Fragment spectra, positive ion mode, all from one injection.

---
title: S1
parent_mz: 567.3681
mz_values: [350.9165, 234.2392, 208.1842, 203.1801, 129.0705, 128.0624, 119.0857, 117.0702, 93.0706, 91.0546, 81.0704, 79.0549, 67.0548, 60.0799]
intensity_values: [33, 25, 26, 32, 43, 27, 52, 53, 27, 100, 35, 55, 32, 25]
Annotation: Ion formula probably C35H51O6+. CE 27.5.
Annotated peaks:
- 203.1801: C15H23+
- 129.0705: C10H9+
- 128.0624: C10H8+•
- 119.0857: C9H11+
- 117.0702: C9H9+
- 93.0706: C7H9+
- 91.0546: C7H7+
- 81.0704: C6H9+
- 79.0549: C6H7+
- 67.0548: C5H7+

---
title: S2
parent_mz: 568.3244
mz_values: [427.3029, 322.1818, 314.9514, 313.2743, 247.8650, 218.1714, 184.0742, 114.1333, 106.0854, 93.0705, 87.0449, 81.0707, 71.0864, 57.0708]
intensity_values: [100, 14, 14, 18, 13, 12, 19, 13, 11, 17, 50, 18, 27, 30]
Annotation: Ion formula probably C26H51NO10P+. Class: Glycerophospholipids. CE 27.5.
Annotated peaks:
- 313.2743: C19H37O3+
- 184.0742: C5H15NO4P+
- 93.0705: C7H9+
- 87.0449: C4H7O2+
- 81.0707: C6H9+
- 71.0864: C5H11+
- 57.0708: C4H9+

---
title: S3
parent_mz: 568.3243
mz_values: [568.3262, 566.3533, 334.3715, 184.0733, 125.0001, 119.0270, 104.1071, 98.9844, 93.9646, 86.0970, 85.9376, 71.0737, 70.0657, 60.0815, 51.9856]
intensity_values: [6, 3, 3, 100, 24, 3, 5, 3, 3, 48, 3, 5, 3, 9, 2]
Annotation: Tentatively the lipid PC 18:1;O2 (C26H50NO10P, [M+H]+). CE 27.5.
Annotated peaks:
- 568.3262: C26H51NO10P+ precursor
- 184.0733: C5H15NO4P+
- 125.0001: C2H6O4P+
- 104.1071: C5H14NO+
- 86.0970: C5H12N+
- 60.0815: C3H10N+

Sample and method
Organism listed for the study: Physcomitrium patens
Acquired on: Q Exactive
Dataset: Reference metabolome of Physcomitrium patens, several tissues, redundant spectra removed
